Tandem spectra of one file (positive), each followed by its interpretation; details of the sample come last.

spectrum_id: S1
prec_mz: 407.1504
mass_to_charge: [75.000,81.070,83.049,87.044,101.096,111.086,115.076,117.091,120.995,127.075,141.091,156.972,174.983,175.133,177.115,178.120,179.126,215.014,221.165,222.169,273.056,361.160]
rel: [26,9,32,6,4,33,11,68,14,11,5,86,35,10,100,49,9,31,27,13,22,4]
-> Small ions: 127.075 C7H11O2+, 117.091 C6H13O2+, 115.076 C6H11O2+, 87.044 C4H7O2+, 83.049 C5H7O+, 81.070 C6H9+. Observed at 287 s.

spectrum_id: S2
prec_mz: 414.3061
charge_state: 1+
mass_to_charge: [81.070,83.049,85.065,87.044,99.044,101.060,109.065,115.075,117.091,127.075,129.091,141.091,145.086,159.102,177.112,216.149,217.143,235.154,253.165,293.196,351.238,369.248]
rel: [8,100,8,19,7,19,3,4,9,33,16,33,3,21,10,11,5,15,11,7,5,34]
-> Tentative composition C19H44NO8+. Observed at 290 s.
Annotated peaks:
81.070: C6H9+
83.049: C5H7O+
85.065: C5H9O+
87.044: C4H7O2+
99.044: C5H7O2+
101.060: C5H9O2+
117.091: C6H13O2+
127.075: C7H11O2+
129.091: C7H13O2+
141.091: C8H13O2+
159.102: C8H15O3+
177.112: C8H17O4+
217.143: C11H21O4+
253.165: C11H25O6+
351.238: C17H35O7+ (loss of C2H9NO)
369.248: C17H37O8+ (loss of C2H7N)

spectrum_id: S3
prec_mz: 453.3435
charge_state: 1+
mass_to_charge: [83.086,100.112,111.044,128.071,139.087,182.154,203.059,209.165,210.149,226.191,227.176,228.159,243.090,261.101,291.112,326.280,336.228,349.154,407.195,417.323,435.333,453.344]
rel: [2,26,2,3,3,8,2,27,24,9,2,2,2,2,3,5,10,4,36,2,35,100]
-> The ion is C24H45N4O4+. Class: Lactams. Observed at 283 s.
Annotated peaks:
83.086: C6H11+
100.112: C6H14N+
111.044: C6H7O2+
128.071: C6H10NO2+
139.087: C7H11N2O+
182.154: C11H20NO+
209.165: C12H21N2O+
210.149: C12H20NO2+
226.191: C12H24N3O+
227.176: C12H23N2O2+
228.159: C12H22NO3+
326.280: C18H36N3O2+
336.228: C18H30N3O3+
417.323: C24H41N4O2+ (loss of 2 H2O)
435.333: C24H43N4O3+ (loss of H2O)
453.344: C24H45N4O4+ precursor

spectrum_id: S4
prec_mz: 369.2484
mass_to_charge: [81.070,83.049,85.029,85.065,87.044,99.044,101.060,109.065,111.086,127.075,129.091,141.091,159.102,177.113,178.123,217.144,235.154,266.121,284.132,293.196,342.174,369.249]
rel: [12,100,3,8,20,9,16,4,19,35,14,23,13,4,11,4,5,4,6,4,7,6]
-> Likely formula C17H36O8 ([M+H]+, ion C17H37O8+). Observed at 286 s.
Ranked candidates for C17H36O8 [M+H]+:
pentaerythritol propoxylate (5/4 PO/OH), CC(O)COCC(COCC(C)O)(COCC(C)O)COCC(C)O 0.30
OCCCOCC(COCCCO)(COCCCO)COCCCO 0.14
COCCOCC(COCCOC)(COCCOC)COCCOC 0.04
CC(CO)OCC(COC(C)CO)(COC(C)CO)COC(C)CO 0.03
something else 0.49
Annotated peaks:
81.070: C6H9+
83.049: C5H7O+
85.065: C5H9O+
87.044: C4H7O2+
99.044: C5H7O2+
101.060: C5H9O2+
127.075: C7H11O2+
129.091: C7H13O2+
141.091: C8H13O2+
159.102: C8H15O3+
235.154: C11H23O5+
369.249: C17H37O8+ precursor

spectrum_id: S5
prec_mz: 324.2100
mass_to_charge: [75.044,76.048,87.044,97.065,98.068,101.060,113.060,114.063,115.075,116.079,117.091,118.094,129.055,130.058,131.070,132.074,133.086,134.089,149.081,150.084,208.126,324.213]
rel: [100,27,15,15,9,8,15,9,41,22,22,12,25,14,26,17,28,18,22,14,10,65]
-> Tentative composition C15H31O7+. What was isolated is the M+1 isotope of that ion. Observed at 276 s.

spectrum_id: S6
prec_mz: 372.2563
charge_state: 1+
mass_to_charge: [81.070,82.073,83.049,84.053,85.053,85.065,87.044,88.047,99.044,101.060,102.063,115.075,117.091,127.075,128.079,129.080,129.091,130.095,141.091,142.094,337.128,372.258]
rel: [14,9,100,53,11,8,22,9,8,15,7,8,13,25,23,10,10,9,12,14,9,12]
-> Small ions: 141.091 C8H13O2+, 129.091 C7H13O2+, 127.075 C7H11O2+, 117.091 C6H13O2+, 115.075 C6H11O2+, 101.060 C5H9O2+, 99.044 C5H7O2+, 87.044 C4H7O2+, 85.065 C5H9O+, 83.049 C5H7O+, 81.070 C6H9+. Observed at 283 s.

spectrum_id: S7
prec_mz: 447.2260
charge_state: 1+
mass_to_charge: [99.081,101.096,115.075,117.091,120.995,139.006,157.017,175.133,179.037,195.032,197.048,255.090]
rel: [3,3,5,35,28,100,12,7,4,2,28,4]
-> Tentative composition C18H39O10S+. Observed at 278 s.
Annotated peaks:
115.075: C6H11O2+
117.091: C6H13O2+
120.995: C3H5O3S+
139.006: C3H7O4S+
157.017: C3H9O5S+
175.133: C9H19O3+
179.037: C6H11O4S+
197.048: C6H13O5S+

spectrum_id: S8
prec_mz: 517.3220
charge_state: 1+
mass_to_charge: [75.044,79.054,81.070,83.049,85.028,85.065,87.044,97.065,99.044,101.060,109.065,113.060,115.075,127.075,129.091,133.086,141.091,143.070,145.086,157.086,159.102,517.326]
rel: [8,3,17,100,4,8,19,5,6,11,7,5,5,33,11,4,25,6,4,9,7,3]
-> Tentative composition C23H49O12+. Observed at 275 s.
Annotated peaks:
75.044: C3H7O2+
81.070: C6H9+
83.049: C5H7O+
85.065: C5H9O+
87.044: C4H7O2+
97.065: C6H9O+
99.044: C5H7O2+
101.060: C5H9O2+
109.065: C7H9O+
113.060: C6H9O2+
115.075: C6H11O2+
127.075: C7H11O2+
129.091: C7H13O2+
141.091: C8H13O2+
143.070: C7H11O3+
157.086: C8H13O3+
159.102: C8H15O3+
517.326: C23H49O12+ precursor

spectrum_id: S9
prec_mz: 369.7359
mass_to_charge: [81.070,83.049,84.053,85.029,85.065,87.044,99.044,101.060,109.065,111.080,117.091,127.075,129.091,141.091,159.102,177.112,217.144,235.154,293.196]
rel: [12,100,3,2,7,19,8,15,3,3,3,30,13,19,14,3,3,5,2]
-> Small ions: 159.102 C8H15O3+, 141.091 C8H13O2+, 129.091 C7H13O2+, 127.075 C7H11O2+, 101.060 C5H9O2+, 99.044 C5H7O2+, 87.044 C4H7O2+, 85.065 C5H9O+, 83.049 C5H7O+, 81.070 C6H9+. Observed at 289 s.

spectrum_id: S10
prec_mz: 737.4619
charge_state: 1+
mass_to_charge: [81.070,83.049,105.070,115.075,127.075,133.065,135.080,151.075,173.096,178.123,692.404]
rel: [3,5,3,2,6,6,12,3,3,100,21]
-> Mass differences fit C2H7N to 692.404. Small ions: 135.080 C9H11O+, 127.075 C7H11O2+, 83.049 C5H7O+. Observed at 285 s.

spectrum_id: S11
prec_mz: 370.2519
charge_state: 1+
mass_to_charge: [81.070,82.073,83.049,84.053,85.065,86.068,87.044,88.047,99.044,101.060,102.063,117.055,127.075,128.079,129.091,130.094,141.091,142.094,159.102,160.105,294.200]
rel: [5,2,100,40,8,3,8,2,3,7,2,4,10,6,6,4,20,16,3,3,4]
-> Likely formula C17H36O8 ([M+H]+, ion C17H37O8+). What was isolated is the M+1 isotope of that ion. Observed at 280 s.

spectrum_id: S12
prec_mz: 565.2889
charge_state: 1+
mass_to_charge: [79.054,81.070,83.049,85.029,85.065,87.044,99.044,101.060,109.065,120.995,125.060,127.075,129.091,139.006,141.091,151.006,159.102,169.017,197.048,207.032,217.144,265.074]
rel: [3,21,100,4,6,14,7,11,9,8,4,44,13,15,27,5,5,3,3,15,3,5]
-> Small ions: 159.102 C8H15O3+, 141.091 C8H13O2+, 129.091 C7H13O2+, 127.075 C7H11O2+, 109.065 C7H9O+, 101.060 C5H9O2+, 99.044 C5H7O2+, 87.044 C4H7O2+, 85.065 C5H9O+, 83.049 C5H7O+, 81.070 C6H9+. Observed at 280 s.

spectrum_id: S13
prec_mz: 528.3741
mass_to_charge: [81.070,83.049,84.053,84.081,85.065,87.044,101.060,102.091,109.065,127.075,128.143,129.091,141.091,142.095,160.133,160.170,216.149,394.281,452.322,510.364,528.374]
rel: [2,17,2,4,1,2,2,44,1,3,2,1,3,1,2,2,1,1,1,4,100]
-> Ranked ion formulas (unconfirmed): C25H54NO10+ 0.81. Under C25H54NO10+: fragments: 510.364 C25H52NO9+, 160.170 C9H22NO+, 141.091 C8H13O2+, 127.075 C7H11O2+, 102.091 C5H12NO+, 87.044 C4H7O2+, 84.081 C5H10N+, 83.049 C5H7O+, 81.070 C6H9+. Observed at 289 s.

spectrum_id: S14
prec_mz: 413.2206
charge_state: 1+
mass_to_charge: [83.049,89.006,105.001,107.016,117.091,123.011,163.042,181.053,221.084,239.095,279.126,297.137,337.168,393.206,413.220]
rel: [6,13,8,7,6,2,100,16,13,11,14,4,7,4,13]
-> Small ions: 117.091 C6H13O2+, 83.049 C5H7O+. Observed at 277 s.

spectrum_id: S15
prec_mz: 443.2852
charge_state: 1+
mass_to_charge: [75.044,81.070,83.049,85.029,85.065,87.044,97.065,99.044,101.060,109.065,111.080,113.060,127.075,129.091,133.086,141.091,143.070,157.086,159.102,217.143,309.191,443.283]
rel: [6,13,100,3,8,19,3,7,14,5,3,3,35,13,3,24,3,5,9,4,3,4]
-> Tentative composition C20H43O10+. Observed at 279 s.
Annotated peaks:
75.044: C3H7O2+
81.070: C6H9+
83.049: C5H7O+
85.065: C5H9O+
87.044: C4H7O2+
99.044: C5H7O2+
101.060: C5H9O2+
109.065: C7H9O+
127.075: C7H11O2+
129.091: C7H13O2+
141.091: C8H13O2+
157.086: C8H13O3+
159.102: C8H15O3+
443.283: C20H43O10+ precursor

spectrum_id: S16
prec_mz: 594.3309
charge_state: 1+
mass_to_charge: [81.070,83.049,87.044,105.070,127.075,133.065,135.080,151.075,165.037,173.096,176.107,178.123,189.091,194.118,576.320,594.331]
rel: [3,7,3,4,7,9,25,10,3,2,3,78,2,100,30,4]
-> Ranked ion formulas (unconfirmed): C30H49N3O7P+ 0.84; C28H52NO10S+ 0.11. If right, neutral C30H48N3O7P, [M+H]+. Under C30H49N3O7P+: fragments: 576.320 C30H47N3O6P+, 194.118 C11H16NO2+, 178.123 C11H16NO+, 151.075 C9H11O2+, 135.080 C9H11O+, 133.065 C9H9O+, 127.075 C7H11O2+, 105.070 C8H9+, 83.049 C5H7O+. Mass differences fit H2O to 576.320. Observed at 286 s.

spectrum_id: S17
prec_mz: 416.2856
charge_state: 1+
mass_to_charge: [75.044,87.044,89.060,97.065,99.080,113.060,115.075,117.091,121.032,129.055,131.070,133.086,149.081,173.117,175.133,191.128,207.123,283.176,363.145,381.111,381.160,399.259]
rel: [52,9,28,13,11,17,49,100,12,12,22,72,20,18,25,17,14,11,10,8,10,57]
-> Likely formula C18H38O9 ([M+NH4]+, ion C18H42NO9+). A better scan would help confirm this. Observed at 275 s.
Annotated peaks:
75.044: C3H7O2+
87.044: C4H7O2+
89.060: C4H9O2+
97.065: C6H9O+
99.080: C6H11O+
113.060: C6H9O2+
115.075: C6H11O2+
117.091: C6H13O2+
129.055: C6H9O3+
131.070: C6H11O3+
133.086: C6H13O3+
149.081: C6H13O4+
173.117: C9H17O3+
175.133: C9H19O3+
191.128: C9H19O4+
207.123: C9H19O5+
283.176: C12H27O7+
399.259: C18H39O9+ (loss of NH3)

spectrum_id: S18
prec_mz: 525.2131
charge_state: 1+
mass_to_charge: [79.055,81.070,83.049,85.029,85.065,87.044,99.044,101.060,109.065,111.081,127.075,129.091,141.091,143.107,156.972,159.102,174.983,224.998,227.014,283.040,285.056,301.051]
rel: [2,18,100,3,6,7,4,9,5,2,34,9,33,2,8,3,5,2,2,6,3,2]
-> Small ions: 141.091 C8H13O2+, 129.091 C7H13O2+, 127.075 C7H11O2+, 109.065 C7H9O+, 101.060 C5H9O2+, 87.044 C4H7O2+, 85.065 C5H9O+, 83.049 C5H7O+, 81.070 C6H9+. Observed at 289 s.

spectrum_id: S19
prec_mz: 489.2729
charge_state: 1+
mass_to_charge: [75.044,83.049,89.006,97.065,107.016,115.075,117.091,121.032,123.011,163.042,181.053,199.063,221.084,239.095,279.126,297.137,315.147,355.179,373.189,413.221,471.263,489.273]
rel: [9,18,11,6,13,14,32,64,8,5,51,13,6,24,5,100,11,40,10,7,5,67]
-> Ranked ion formulas (unconfirmed): C21H45O10S+ 0.15. Small ions: 117.091 C6H13O2+, 115.075 C6H11O2+, 97.065 C6H9O+, 83.049 C5H7O+, 75.044 C3H7O2+. Observed at 280 s.

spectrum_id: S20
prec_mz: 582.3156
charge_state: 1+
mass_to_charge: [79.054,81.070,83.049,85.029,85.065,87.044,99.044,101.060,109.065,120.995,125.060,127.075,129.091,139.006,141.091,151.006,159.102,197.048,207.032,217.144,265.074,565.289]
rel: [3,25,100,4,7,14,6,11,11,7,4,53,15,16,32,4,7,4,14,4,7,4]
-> Tentative composition C23H52NO13S+. Observed at 282 s.
Annotated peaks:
81.070: C6H9+
83.049: C5H7O+
85.029: C4H5O2+
85.065: C5H9O+
87.044: C4H7O2+
99.044: C5H7O2+
101.060: C5H9O2+
109.065: C7H9O+
120.995: C3H5O3S+
125.060: C7H9O2+
127.075: C7H11O2+
129.091: C7H13O2+
139.006: C3H7O4S+
141.091: C8H13O2+
151.006: C4H7O4S+
159.102: C8H15O3+
197.048: C6H13O5S+
207.032: C7H11O5S+
265.074: C10H17O6S+
565.289: C23H49O13S+ (loss of NH3)

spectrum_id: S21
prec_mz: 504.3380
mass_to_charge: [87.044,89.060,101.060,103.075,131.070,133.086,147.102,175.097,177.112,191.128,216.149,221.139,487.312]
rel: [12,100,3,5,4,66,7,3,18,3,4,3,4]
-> [M+NH4]+ of C22H46O11; best candidate, uncertain: CCOCCOCCOCCOCCOCCOCCOCCOCCOCCOCCO. Class: Organooxygen compounds. Observed at 290 s.
Ranked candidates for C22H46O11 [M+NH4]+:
CCOCCOCCOCCOCCOCCOCCOCCOCCOCCOCCO 0.62
OCCOCCOCCOCCOCCCCOCCOCCOCCOCCOCCO 0.03
something else 0.35
Annotated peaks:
87.044: C4H7O2+
89.060: C4H9O2+
103.075: C5H11O2+
131.070: C6H11O3+
133.086: C6H13O3+
147.102: C7H15O3+
177.112: C8H17O4+
487.312: C22H47O11+ (loss of NH3)

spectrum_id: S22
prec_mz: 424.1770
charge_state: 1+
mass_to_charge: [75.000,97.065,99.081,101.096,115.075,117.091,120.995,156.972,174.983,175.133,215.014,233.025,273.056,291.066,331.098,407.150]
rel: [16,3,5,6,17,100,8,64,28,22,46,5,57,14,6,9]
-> Small ions: 117.091 C6H13O2+, 115.075 C6H11O2+, 101.096 C6H13O+. Observed at 287 s.

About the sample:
Source given for the study: environmental samples
Mass spectrometer: Q Exactive
Preparation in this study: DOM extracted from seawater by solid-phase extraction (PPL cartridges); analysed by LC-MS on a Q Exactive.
Sample: method: Q Exactive LC-MS; setting: coral reef; extract: solid-phase extraction (PPL); material: coral reef seawater dissolved organic matter
Data set: DOM - Curacao Coral Reef
